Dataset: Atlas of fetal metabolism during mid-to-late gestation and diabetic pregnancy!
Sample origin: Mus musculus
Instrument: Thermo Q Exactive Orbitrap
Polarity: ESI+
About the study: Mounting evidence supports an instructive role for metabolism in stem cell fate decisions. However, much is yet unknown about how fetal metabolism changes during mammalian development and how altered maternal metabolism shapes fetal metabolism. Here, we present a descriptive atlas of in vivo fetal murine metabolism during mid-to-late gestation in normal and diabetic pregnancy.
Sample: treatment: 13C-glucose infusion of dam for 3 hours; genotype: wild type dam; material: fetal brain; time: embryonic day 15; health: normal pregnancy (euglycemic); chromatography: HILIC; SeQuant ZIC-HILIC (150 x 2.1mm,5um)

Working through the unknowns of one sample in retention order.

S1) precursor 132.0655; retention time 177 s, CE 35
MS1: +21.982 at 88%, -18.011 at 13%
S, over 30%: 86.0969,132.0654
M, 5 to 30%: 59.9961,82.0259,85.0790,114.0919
Best ion formula, uncertain: C5H10NO3+. Some main peaks are unassigned, so the spectrum may be mixed.

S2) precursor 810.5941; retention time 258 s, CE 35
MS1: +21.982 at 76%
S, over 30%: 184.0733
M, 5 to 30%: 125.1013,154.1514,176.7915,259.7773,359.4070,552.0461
Probably PC 38:4, C46H84NO8P, as [M+H]+. This scan alone may not settle the call. Estimated probability 0.84.
Peak formulas, by exact mass: 184.0733 = C5H15NO4P+

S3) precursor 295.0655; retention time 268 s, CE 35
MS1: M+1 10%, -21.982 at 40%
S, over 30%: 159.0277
Likely Hypoxanthine, Oc1ncnc2nc[nH]c12 (C5H4N4O, [2M+Na]+). Another ion of the same compound would help confirm this. Estimated probability 0.78.
Peak formulas, by exact mass: 159.0277 = C5H4N4NaO+

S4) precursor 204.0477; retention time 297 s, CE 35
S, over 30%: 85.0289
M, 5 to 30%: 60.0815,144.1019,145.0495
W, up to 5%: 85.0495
Formula: undetermined. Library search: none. The spectrum may be mixed.

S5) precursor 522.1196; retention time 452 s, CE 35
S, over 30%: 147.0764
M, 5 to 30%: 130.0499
Low-mass fragments fit 147.0764 C5H11N2O3+, 130.0499 C5H8NO3+. Formula: undetermined. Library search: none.

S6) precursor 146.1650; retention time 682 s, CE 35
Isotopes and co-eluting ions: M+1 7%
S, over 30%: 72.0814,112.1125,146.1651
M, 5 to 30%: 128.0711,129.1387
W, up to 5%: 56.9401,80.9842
Likely spermidine, NCCCCNCCCN or a close isomer (C7H19N3, [M+H]+). Likely class: Organonitrogen compounds. Estimated probability 0.89.
Chance of each structure for C7H19N3 [M+H]+: spermidine, NCCCCNCCCN 0.45 | none of these 0.55
Peak formulas, by exact mass: 146.1651 = precursor | 129.1387 = C7H17N2+ | 72.0814 = C4H10N+

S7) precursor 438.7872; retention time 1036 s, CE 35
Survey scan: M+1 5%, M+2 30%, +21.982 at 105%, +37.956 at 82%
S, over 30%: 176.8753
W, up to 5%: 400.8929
Likely inorganic or metal-containing ion. Estimated probability 0.65.

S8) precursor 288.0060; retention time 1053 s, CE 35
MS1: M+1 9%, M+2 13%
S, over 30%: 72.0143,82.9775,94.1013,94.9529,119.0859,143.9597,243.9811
Likely inorganic or metal-containing ion. Estimated probability 0.65.

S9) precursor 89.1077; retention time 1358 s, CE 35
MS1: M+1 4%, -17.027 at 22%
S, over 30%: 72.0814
Ion formula C4H13N2+; adduct and structure open. This scan alone may not settle the call. Estimated probability 0.97.
Chance of each structure for C4H12N2 [M+H]+: Putrescine, NCCCCN 0.13 | 1,1-Dimethylethylenediamine, CN(C)CCN 0.05 | N-Ethylethylenediamine, CCNCCN 0.04 | none of these 0.78
Peak formulas, by exact mass: 72.0814 = C4H10N+
